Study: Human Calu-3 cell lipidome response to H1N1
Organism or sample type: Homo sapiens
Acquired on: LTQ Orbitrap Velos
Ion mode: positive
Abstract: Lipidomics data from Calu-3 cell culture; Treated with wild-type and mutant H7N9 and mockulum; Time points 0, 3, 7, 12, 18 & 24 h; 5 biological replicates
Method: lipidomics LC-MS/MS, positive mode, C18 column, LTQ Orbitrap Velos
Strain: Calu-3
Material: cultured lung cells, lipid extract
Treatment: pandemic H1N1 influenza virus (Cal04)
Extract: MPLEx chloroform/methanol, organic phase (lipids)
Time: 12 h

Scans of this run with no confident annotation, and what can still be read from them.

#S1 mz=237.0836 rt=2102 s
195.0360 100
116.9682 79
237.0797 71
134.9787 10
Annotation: Probably not a sample metabolite as such: calcium adduct ion, CaC8H21O3S+.

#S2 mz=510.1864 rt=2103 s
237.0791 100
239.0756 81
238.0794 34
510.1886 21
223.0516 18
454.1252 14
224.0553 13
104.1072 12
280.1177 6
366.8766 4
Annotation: Precursor loses C4H8 to 454.1252. Fragments with one fitting formula: 104.1072 C5H14NO+.

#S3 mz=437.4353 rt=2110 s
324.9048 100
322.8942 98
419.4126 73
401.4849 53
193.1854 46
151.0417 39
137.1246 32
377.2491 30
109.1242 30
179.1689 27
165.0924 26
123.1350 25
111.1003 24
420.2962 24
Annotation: The ion is C29H57O2+. This scan alone may not settle the call. Much of the strong signal is not assigned to this ion.

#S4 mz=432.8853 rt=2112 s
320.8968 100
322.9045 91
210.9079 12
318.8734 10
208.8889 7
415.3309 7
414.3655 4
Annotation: Reads as inorganic or metal-containing ion. This scan alone may not settle the call.

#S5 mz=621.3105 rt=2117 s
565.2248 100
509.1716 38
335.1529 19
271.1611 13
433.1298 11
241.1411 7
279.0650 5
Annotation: The ion is C33H51O7P2+. This scan alone may not settle the call. Much of the strong signal is not assigned to this ion.

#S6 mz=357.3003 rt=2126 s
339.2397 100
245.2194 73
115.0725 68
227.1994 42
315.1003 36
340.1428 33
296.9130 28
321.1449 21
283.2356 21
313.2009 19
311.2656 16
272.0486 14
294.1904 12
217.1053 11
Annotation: Best ion formula, uncertain: C21H41O4+. Much of the strong signal is not assigned to this ion.

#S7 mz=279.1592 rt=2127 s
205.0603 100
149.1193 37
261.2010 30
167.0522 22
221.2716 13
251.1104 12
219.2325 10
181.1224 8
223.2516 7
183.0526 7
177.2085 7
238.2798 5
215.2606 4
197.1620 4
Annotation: Best ion formula, uncertain: C16H23O4+. This scan alone may not settle the call. Much of the strong signal is not assigned to this ion.

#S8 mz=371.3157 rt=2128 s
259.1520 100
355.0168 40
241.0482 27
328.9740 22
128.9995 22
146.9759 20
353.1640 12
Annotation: The ion is C22H43O4+. This scan alone may not settle the call. Much of the strong signal is not assigned to this ion.
